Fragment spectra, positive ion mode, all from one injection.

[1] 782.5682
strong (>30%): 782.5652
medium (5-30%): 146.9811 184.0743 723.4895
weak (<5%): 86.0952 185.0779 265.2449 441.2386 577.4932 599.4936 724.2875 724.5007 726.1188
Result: Probably PC 34:1, C42H82NO8P, as [M+Na]+. (p = 0.89). Retention 62.1 min.
Peak assignments: 86.0952: C5H12N+ | 146.9811: C2H5NaO4P+ | 577.4932: C33H70O5P+ | 723.4895: C39H73NaO8P+ loss of C3H9N | 782.5652: C42H82NNaO8P+ precursor

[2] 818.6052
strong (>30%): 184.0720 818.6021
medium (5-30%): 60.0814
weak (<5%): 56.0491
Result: Tentative composition C48H85NO7P+. (p = 0.72). Retention 62.2 min.
Peak assignments: 56.0491: C3H6N+ | 60.0814: C3H10N+ | 184.0720: C5H15NO4P+ | 818.6021: C48H85NO7P+ precursor

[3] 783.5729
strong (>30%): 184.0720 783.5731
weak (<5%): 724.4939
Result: Tentative composition C42H82NNaO8P+. What was isolated is the M+1 isotope of that ion. (p = 0.69). Retention 62.2 min.

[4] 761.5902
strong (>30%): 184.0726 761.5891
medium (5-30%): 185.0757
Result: Probably PC 34:1, C42H82NO8P, as [M+H]+. What was isolated is the M+1 isotope of that ion. (p = 0.75). Retention 62.2 min.

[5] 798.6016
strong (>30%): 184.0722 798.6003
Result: C45H85NO8P+; most likely C45H84NO8P as [M+H]+. No structure assigned. (p = 0.90). Retention 62.3 min.
Peak assignments: 184.0722: C5H15NO4P+ | 798.6003: C45H85NO8P+ precursor

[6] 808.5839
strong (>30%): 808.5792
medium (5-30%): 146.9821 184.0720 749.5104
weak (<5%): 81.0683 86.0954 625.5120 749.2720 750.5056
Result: Tentative composition C44H84NNaO8P+. Another ion of the same compound would help confirm this. (p = 0.61). Retention 62.4 min.
Peak assignments: 86.0954: C5H12N+ | 146.9821: C2H5NaO4P+ | 749.5104: C41H75NaO8P+ loss of C3H9N | 750.5056: C40H74NNaO8P+ loss of C4H10 | 808.5792: C44H84NNaO8P+ precursor

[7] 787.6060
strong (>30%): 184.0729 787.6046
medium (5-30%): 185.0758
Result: Tentative composition C44H85NO8P+. What was isolated is the M+1 isotope of that ion. (p = 0.74). Retention 62.5 min.

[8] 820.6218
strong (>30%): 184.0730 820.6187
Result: Probably PC O-40:6, C48H86NO7P, as [M+H]+. (p = 0.73). Retention 62.6 min.
Peak assignments: 184.0730: C5H15NO4P+ | 820.6187: C48H87NO7P+ precursor

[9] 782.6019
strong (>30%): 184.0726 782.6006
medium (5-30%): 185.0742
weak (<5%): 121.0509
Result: Tentative composition C43H86NNaO7P+. (p = 0.54). Retention 62.6 min.

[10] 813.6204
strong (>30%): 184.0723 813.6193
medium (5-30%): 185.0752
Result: [M+H]+ of PC 38:3, C46H86NO8P. What was isolated is the M+1 isotope of that ion. (p = 0.93). Retention 62.7 min.

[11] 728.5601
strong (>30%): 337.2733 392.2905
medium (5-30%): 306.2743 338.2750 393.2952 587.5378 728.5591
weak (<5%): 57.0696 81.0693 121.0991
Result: Tentatively the lipid PE O-36:3 (C41H78NO7P, [M+H]+). (p = 0.50). Retention 62.8 min.
Peak assignments: 337.2733: C21H37O3+ | 392.2905: C20H43NO4P+ | 587.5378: C39H71O3+ loss of C2H8NO4P | 728.5591: C41H79NO7P+ precursor

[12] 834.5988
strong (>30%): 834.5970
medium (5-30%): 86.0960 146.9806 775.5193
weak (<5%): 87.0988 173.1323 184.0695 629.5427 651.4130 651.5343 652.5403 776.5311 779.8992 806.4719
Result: Tentative composition C46H86NNaO8P+. Class: Glycerophospholipids. (p = 0.65). Retention 62.9 min.
Peak assignments: 86.0960: C5H12N+ | 146.9806: C2H5NaO4P+ | 173.1323: C13H17+ | 651.5343: C43H71O4+ loss of C3H15NNaO4P | 776.5311: C43H78NaO8P+• | 834.5970: C46H86NNaO8P+ precursor

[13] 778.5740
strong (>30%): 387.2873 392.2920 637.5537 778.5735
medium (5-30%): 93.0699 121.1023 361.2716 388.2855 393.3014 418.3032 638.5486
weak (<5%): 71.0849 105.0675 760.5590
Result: Tentatively the lipid PE O-40:6 (C45H80NO7P, [M+H]+). (p = 0.53). Retention 63.0 min.
Peak assignments: 71.0849: C5H11+ | 93.0699: C7H9+ | 361.2716: C23H37O3+ | 387.2873: C25H39O3+ | 388.2855: C24H38NO3+ | 392.2920: C20H43NO4P+ | 637.5537: C43H73O3+ loss of C2H8NO4P | 760.5590: C45H79NO6P+ loss of H2O | 778.5735: C45H81NO7P+ precursor

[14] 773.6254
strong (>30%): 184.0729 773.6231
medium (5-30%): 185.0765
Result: [M+H]+ of PC O-36:2, C44H86NO7P. What was isolated is the M+1 isotope of that ion. (p = 0.90). Retention 63.0 min.

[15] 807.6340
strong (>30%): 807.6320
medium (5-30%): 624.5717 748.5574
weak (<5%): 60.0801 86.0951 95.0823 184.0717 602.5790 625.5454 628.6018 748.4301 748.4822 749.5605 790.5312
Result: Probably SM 40:2;O2, C45H89N2O6P, as [M+Na]+. (p = 0.90). Retention 63.2 min.
Peak assignments: 60.0801: C3H10N+ | 624.5717: C42H74NO2+ loss of C3H15NNaO4P | 748.5574: C42H80NNaO6P+ loss of C3H9N | 807.6320: C45H89N2NaO6P+ precursor

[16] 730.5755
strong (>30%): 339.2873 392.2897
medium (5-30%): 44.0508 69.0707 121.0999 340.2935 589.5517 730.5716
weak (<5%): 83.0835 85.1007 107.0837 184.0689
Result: Tentatively the lipid PE O-36:2 (C41H80NO7P, [M+H]+). (p = 0.52). Retention 63.5 min.
Peak assignments: 69.0707: C5H9+ | 339.2873: C21H39O3+ | 392.2897: C20H43NO4P+ | 589.5517: C39H73O3+ loss of C2H8NO4P | 730.5716: C41H81NO7P+ precursor

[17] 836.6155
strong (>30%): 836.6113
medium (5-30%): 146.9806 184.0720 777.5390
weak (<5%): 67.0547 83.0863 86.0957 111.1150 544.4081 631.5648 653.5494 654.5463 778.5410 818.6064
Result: Tentative composition C46H88NNaO8P+. (p = 0.65). Retention 63.7 min.
Peak assignments: 67.0547: C5H7+ | 83.0863: C6H11+ | 86.0957: C5H12N+ | 146.9806: C2H5NaO4P+ | 544.4081: C28H60NNaO5P+ | 777.5390: C43H79NaO8P+ loss of C3H9N | 836.6113: C46H88NNaO8P+ precursor

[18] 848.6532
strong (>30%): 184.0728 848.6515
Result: C50H91NO7P+; most likely C50H90NO7P as [M+H]+. No structure assigned. (p = 0.81). Retention 63.7 min.
Peak assignments: 184.0728: C5H15NO4P+ | 848.6515: C50H91NO7P+ precursor

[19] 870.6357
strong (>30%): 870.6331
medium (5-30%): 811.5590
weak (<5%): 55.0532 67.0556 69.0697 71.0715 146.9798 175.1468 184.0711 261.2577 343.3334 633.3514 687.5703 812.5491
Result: Probably PC O-42:6, C50H90NO7P, as [M+Na]+. Another ion of the same compound would help confirm this. (p = 0.74). Retention 63.8 min.
Peak assignments: 55.0532: C4H7+ | 69.0697: C5H9+ | 175.1468: C13H19+ | 261.2577: C19H33+ | 811.5590: C47H81NaO7P+ loss of C3H9N | 870.6331: C50H90NNaO7P+ precursor

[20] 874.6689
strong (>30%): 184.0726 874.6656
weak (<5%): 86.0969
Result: C52H93NO7P+; most likely C52H92NO7P as [M+H]+. No structure assigned. Class: Glycerophospholipids. (p = 0.87). Retention 64.0 min.
Peak assignments: 184.0726: C5H15NO4P+ | 874.6656: C52H93NO7P+ precursor

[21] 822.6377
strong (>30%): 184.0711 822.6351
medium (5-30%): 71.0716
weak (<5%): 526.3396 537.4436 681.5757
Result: Ion formula C48H89NO7P+; adduct and structure open. Retention 64.1 min.

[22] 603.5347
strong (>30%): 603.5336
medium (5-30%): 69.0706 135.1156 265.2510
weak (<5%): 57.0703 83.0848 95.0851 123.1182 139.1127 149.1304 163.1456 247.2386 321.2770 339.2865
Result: Tentative composition C39H71O4+. (p = 0.89). Retention 64.2 min.
Peak assignments: 57.0703: C4H9+ | 69.0706: C5H9+ | 83.0848: C6H11+ | 95.0851: C7H11+ | 135.1156: C10H15+ | 265.2510: C18H33O+ | 321.2770: C21H37O2+ | 603.5336: C39H71O4+ precursor

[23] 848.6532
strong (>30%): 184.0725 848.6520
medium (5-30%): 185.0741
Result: C50H91NO7P+; most likely C50H90NO7P as [M+H]+. No structure assigned. (p = 0.90). Retention 64.3 min.
Peak assignments: 184.0725: C5H15NO4P+ | 848.6520: C50H91NO7P+ precursor

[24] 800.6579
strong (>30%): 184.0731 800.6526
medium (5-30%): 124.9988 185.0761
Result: C46H91NO7P+; most likely C46H90NO7P as [M+H]+. No structure assigned. (p = 0.89). Retention 64.3 min.
Peak assignments: 124.9988: C2H6O4P+ | 184.0731: C5H15NO4P+ | 800.6526: C46H91NO7P+ precursor

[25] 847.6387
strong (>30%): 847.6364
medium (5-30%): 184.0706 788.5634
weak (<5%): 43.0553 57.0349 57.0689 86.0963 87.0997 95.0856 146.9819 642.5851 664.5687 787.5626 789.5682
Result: Ion formula C48H90NNaO7P+; adduct and structure open. What was isolated is the M+1 isotope of that ion. (p = 0.92). Retention 64.5 min.

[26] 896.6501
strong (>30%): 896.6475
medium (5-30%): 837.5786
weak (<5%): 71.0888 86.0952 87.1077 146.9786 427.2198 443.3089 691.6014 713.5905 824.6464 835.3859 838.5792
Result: C52H92NNaO7P+; most likely C52H92NO7P as [M+Na]+. No structure assigned. (p = 0.80). Retention 64.5 min.
Peak assignments: 427.2198: C20H37NaO6P+ | 837.5786: C49H83NaO7P+ loss of C3H9N | 896.6475: C52H92NNaO7P+ precursor

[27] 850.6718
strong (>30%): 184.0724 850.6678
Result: Probably PC O-42:5, C50H92NO7P, as [M+H]+. (p = 0.82). Retention 64.6 min.
Peak assignments: 184.0724: C5H15NO4P+ | 850.6678: C50H93NO7P+ precursor

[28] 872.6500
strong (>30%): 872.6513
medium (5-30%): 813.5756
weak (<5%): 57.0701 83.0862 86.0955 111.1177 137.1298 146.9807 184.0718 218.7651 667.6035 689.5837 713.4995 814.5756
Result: C50H92NNaO7P+; most likely C50H92NO7P as [M+Na]+. No structure assigned. (p = 0.93). Retention 64.7 min.
Peak assignments: 57.0701: C4H9+ | 83.0862: C6H11+ | 86.0955: C5H12N+ | 146.9807: C2H5NaO4P+ | 184.0718: C9H12O4+• | 813.5756: C47H83NaO7P+ loss of C3H9N | 872.6513: C50H92NNaO7P+ precursor

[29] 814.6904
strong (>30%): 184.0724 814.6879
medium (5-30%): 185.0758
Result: Tentatively the lipid SM 42:2;O2 (C47H93N2O6P, [M+H]+). What was isolated is the M+1 isotope of that ion. (p = 0.62). Retention 64.8 min.

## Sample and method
Organism or sample type: Homo sapiens
Instrument: 6545 Q-TOF LC/MS
Project: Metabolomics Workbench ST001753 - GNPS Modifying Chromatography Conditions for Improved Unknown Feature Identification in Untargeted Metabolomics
